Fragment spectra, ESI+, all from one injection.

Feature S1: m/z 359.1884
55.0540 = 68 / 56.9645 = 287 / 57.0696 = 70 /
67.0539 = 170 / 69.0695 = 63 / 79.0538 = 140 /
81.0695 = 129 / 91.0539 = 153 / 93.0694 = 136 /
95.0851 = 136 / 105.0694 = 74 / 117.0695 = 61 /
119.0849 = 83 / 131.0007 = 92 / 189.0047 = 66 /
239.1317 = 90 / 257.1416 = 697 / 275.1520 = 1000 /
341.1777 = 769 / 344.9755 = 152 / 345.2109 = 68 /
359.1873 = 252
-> Neutral losses: H2O to 341.1777. Small ions: 119.0849 C9H11+, 117.0695 C9H9+, 105.0694 C8H9+, 95.0851 C7H11+, 93.0694 C7H9+, 91.0539 C7H7+, 81.0695 C6H9+, 79.0538 C6H7+, 69.0695 C5H9+, 67.0539 C5H7+, 57.0696 C4H9+, 55.0540 C4H7+. Possible markers: 91.0539 (benzyl or tropylium). Candidate ion formulas, none certain: C19H27N4OS+, score 0.23. Retention 775 s.

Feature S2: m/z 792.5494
57.0694 = 79 C4H9+ / 67.0537 = 65 C5H7+ / 69.0693 = 40 /
71.0724 = 67 / 71.0850 = 57 C5H11+ / 79.0537 = 39 /
81.0692 = 81 C6H9+ / 85.1003 = 34 / 86.0957 = 468 C5H12N+ /
93.0692 = 75 C7H9+ / 95.0848 = 99 C7H11+ / 107.0847 = 45 C8H11+ /
109.1005 = 46 C8H13+ / 121.1002 = 29 / 124.9992 = 35 /
146.9810 = 1000 C2H5NaO4P+ / 184.0726 = 379 / 185.0760 = 50 /
186.0768 = 31 / 587.5048 = 72 / 609.4856 = 257 C40H65O4+ /
733.4775 = 60
-> Best ion formula, uncertain: C43H80NNaO8P+. Confidence 0.58. Retention 776 s.

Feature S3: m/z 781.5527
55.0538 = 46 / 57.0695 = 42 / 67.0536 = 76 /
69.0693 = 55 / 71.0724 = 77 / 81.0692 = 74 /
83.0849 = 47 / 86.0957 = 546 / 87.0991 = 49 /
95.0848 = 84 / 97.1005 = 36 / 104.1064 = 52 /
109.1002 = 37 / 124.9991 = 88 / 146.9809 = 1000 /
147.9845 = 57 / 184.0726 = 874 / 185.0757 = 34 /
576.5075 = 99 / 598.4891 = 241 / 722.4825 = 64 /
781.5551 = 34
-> Tentatively the lipid PC 34:2 (C42H80NO8P, [M+Na]+). What was isolated is the M+1 isotope of that ion. Confidence 0.64. Retention 779 s.

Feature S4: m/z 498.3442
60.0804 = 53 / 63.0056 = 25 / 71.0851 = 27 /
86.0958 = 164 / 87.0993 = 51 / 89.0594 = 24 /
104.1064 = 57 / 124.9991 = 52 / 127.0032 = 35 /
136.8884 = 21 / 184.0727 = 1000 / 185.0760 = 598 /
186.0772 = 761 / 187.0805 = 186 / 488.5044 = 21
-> Best ion formula, uncertain: C24H51NO7P+. What was isolated is the M+2 isotope of that ion. Retention 789 s.

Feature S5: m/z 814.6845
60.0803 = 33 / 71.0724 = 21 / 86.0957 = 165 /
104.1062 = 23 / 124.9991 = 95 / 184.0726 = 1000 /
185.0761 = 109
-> [M+H]+ of SM 42:2;O2, C47H93N2O6P. What was isolated is the M+1 isotope of that ion. Confidence 0.93. Retention 796 s.

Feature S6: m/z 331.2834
55.0538 = 114 C4H7+ / 57.0694 = 159 C4H9+ / 67.0537 = 201 C5H7+ /
69.0693 = 136 C5H9+ / 81.0692 = 196 C6H9+ / 91.0535 = 429 C7H7+ /
95.0849 = 143 C7H11+ / 105.0691 = 283 C8H9+ / 117.0691 = 122 C9H9+ /
119.0847 = 305 C9H11+ / 131.0847 = 178 C10H11+ / 133.1004 = 216 C10H13+ /
145.1003 = 151 C11H13+ / 147.1160 = 134 C11H15+ / 149.0224 = 1000 /
159.1158 = 149 C12H15+ / 167.0332 = 126 / 183.1159 = 148 /
201.1630 = 111 / 243.2095 = 112 C18H27+ / 267.2097 = 145 /
285.2198 = 157
-> Best ion formula, uncertain: C19H39O4+. Confidence 0.61. Retention 803 s.

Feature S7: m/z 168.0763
56.0493 = 66 C3H6N+ / 59.9401 = 369 / 67.0536 = 65 C5H7+ /
69.0442 = 339 C3H5N2+ / 71.9513 = 65 / 77.9503 = 120 /
80.0491 = 70 C5H6N+ / 91.9663 = 87 / 94.0645 = 146 C6H8N+ /
98.0592 = 80 C5H8NO+ / 112.0862 = 232 C5H10N3+ / 114.0655 = 155 C4H8N3O+ /
122.0592 = 120 / 124.0389 = 74 C6H6NO2+ / 126.0541 = 123 C6H8NO2+ /
139.0535 = 108 / 140.0810 = 1000 C6H10N3O+ / 150.0257 = 155 /
150.0538 = 112 / 153.0678 = 92 / 154.0489 = 130 /
168.0766 = 294 C7H10N3O2+ (precursor)
-> Best ion formula, uncertain: C7H10N3O2+. Confidence 0.74. Retention 804 s.

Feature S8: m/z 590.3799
57.0696 = 99 C4H9+ / 62.9518 = 45 / 71.0849 = 72 C5H11+ /
85.1003 = 73 C6H13+ / 86.0958 = 206 C5H12N+ / 104.1063 = 1000 C5H14NO+ /
124.9986 = 82 C2H6O4P+ / 184.0725 = 967 C5H15NO4P+ / 205.0756 = 52 /
497.9793 = 50
-> Ion C30H57NO8P+, likely [M+H]+ of C30H56NO8P; structure open. Class: Glycerophospholipids. Confidence 0.78. Retention 811 s.

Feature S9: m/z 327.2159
56.9643 = 49 / 57.0330 = 39 C3H5O+ / 57.0693 = 141 C4H9+ /
67.0536 = 71 C5H7+ / 69.0692 = 73 C5H9+ / 71.0848 = 89 C5H11+ /
77.0076 = 80 / 79.0537 = 26 C6H7+ / 81.0691 = 83 C6H9+ /
83.0847 = 40 C6H11+ / 85.1004 = 33 C6H13+ / 89.0589 = 93 /
93.0689 = 38 C7H9+ / 95.0179 = 59 / 95.0846 = 78 C7H11+ /
109.1001 = 39 C8H13+ / 119.0846 = 28 C9H11+ / 185.0647 = 32 /
237.1698 = 29 / 295.1942 = 38 / 313.2034 = 170 /
327.2157 = 1000 C18H31O5+ (precursor)
-> Best ion formula, uncertain: C18H31O5+. This spectrum alone may not be enough to confirm it. Confidence 0.54. Retention 829 s.

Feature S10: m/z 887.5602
55.0539 = 167 C4H7+ / 57.0695 = 217 C4H9+ / 67.0538 = 259 C5H7+ /
69.0693 = 220 C5H9+ / 71.0851 = 90 C5H11+ / 81.0693 = 311 C6H9+ /
83.0849 = 171 C6H11+ / 85.1009 = 94 C6H13+ / 86.0961 = 82 /
93.0696 = 82 C7H9+ / 95.0848 = 290 C7H11+ / 97.1009 = 120 C7H13+ /
104.1061 = 74 / 107.0850 = 64 C8H11+ / 109.1004 = 175 C8H13+ /
121.1006 = 110 C9H13+ / 135.1158 = 84 C10H15+ / 184.0726 = 204 C9H12O4+• /
203.0519 = 71 C6H12NaO6+ / 283.0180 = 1000 / 341.3041 = 109 /
605.5504 = 118
-> Best ion formula, uncertain: C45H85NaO13P+. Class: Glycerophospholipids. Confidence 0.78. Retention 835 s.

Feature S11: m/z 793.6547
60.0803 = 30 / 86.0958 = 142 C5H12N+ / 124.9991 = 78 C2H6O4P+ /
184.0727 = 1000 C5H15NO4P+ / 185.0760 = 105
-> Best ion formula, uncertain: C47H90N2O5P+. This ion alone may not settle the call. Confidence 0.50. Retention 837 s.

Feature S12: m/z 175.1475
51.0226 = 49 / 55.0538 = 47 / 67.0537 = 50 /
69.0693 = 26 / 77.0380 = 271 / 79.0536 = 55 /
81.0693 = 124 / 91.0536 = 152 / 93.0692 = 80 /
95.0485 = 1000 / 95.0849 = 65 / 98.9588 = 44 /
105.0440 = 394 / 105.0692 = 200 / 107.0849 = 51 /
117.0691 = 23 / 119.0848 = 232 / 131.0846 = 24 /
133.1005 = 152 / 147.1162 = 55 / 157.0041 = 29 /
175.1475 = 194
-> Best ion formula, uncertain: C13H19+. Retention 839 s.

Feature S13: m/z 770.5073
55.0538 = 62 C4H7+ / 67.0537 = 103 C5H7+ / 69.0329 = 51 C4H5O+ /
69.0693 = 59 C5H9+ / 79.0536 = 80 C6H7+ / 81.0692 = 90 C6H9+ /
83.0848 = 61 C6H11+ / 86.0957 = 131 C5H12N+ / 91.0535 = 67 C7H7+ /
93.0691 = 91 C7H9+ / 95.0848 = 87 C7H11+ / 97.0641 = 66 C6H9O+ /
120.9653 = 445 / 124.9989 = 58 / 145.9967 = 81 C2H6NNaO3P+ /
164.0075 = 365 C2H8NNaO4P+ / 176.9913 = 53 C3H7NaO5P+ / 184.0726 = 1000 /
279.2675 = 106 / 487.2216 = 81 / 629.4891 = 144 C39H68NO3P+• /
727.4679 = 108
-> Best ion formula, uncertain: C43H74NNaO7P+. This ion alone may not settle the call. Confidence 0.82. Retention 851 s.

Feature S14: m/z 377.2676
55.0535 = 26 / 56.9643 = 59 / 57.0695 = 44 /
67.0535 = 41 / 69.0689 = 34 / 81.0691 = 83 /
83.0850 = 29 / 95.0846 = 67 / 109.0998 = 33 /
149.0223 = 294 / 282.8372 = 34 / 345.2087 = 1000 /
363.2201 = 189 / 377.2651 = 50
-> Composition C23H37O4+; not identified further. This ion alone may not settle the call. Some main peaks are unassigned, so the spectrum may be mixed. Retention 853 s.

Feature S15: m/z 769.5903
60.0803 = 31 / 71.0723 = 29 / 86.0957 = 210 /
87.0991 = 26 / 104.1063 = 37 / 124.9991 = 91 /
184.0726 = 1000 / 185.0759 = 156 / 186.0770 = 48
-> Likely the lipid PC O-36:4 (C44H82NO7P, [M+H]+). What was isolated is the M+1 isotope of that ion. Confidence 0.81. Retention 873 s.

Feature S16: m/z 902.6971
60.0803 = 36 / 86.0957 = 165 C5H12N+ / 98.9836 = 25 /
124.9991 = 104 C2H6O4P+ / 184.0726 = 1000 C5H15NO4P+
-> Ion C54H97NO7P+, likely [M+H]+ of C54H96NO7P; structure open. Confidence 0.84. Retention 881 s.

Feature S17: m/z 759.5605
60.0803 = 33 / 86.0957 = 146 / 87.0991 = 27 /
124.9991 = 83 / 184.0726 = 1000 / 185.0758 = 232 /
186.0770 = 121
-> Small ions: 86.0957 C5H12N+. Candidate ion formulas, none certain: C41H80N2O8P+, score 0.22. Retention 889 s.

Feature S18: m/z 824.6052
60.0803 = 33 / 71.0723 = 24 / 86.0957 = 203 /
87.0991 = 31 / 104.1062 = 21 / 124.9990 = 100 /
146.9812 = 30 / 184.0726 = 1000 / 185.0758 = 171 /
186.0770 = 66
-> Best ion formula, uncertain: C47H85NO8P+. Retention 896 s.

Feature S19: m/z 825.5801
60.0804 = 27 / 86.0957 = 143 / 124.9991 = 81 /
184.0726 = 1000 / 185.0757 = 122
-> Likely the lipid PC 38:5;O (C46H82NO9P, [M+H]+). What was isolated is the M+1 isotope of that ion. Confidence 0.86. Retention 901 s.

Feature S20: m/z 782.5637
55.0539 = 32 / 57.0696 = 104 C4H9+ / 67.0539 = 51 C5H7+ /
69.0695 = 64 C5H9+ / 71.0725 = 70 / 71.0851 = 63 C5H11+ /
81.0694 = 78 C6H9+ / 83.0851 = 73 C6H11+ / 85.1007 = 36 /
86.0959 = 538 C5H12N+ / 95.0850 = 82 C7H11+ / 97.1006 = 39 /
109.1006 = 41 C8H13+ / 121.1005 = 29 / 124.9993 = 77 /
146.9811 = 1000 C2H5NaO4P+ / 164.9916 = 34 / 184.0727 = 856 /
577.5173 = 130 / 599.4992 = 255 C39H67O4+ / 723.4914 = 68 /
782.5630 = 35 C42H82NNaO8P+ (precursor)
-> Ion C42H82NNaO8P+, likely [M+Na]+ of C42H82NO8P; structure open. Confidence 0.74. Retention 903 s.

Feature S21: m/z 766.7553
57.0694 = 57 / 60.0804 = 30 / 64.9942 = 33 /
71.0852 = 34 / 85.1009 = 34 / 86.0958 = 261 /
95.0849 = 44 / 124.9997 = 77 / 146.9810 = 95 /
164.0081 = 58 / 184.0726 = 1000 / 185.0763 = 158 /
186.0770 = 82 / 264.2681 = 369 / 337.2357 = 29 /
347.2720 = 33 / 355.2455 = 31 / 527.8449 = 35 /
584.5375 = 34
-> Small ions: 86.0958 C5H12N+, 57.0694 C4H9+. Retention 911 s.

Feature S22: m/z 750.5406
67.0537 = 109 C5H7+ / 69.0693 = 67 C5H9+ / 79.0535 = 94 C6H7+ /
81.0693 = 114 C6H9+ / 86.0958 = 115 C5H12N+ / 91.0536 = 100 C7H7+ /
93.0693 = 105 C7H9+ / 95.0848 = 101 C7H11+ / 105.0691 = 56 C8H9+ /
107.0849 = 51 C8H11+ / 119.0848 = 76 C9H11+ / 121.1002 = 49 C9H13+ /
124.9991 = 77 C2H6O4P+ / 131.0847 = 54 C10H11+ / 146.9810 = 278 /
184.0727 = 1000 C5H15NO4P+ / 185.0759 = 244 / 186.0772 = 111 /
294.3150 = 60 / 359.2579 = 129 C26H33N+• / 387.2891 = 75 /
392.2929 = 63 C27H38NO+
-> Best ion formula, uncertain: C43H77NO7P+. Class: Glycerophospholipids. Confidence 0.82. Retention 929 s.

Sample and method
Organism: Homo sapiens
Acquired on: Orbitrap Fusion Lumos
Preparation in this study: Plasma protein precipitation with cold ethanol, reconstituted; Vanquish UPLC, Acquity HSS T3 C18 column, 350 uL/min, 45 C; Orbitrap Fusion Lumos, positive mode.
Sample: extract: cold ethanol protein precipitation; method: C18 HSS T3, positive mode; group: suite 3 material C; material: plasma (NIST RM 8231 suite)
Title: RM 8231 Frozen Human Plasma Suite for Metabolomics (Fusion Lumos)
